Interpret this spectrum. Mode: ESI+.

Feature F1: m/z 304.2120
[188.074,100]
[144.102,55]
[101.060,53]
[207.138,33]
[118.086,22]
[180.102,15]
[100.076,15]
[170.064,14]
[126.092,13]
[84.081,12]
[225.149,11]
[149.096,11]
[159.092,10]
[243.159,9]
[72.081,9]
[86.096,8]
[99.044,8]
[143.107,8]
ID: Composition C15H30NO5+; not identified further. This scan alone may not settle the call. It comes off at 2.3 min.
Peak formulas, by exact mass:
  99.044 C5H7O2+
  101.060 C5H9O2+
  143.107 C8H15O2+
  149.096 C10H13O+
  207.138 C13H19O2+
  225.149 C13H21O3+
  243.159 C13H23O4+

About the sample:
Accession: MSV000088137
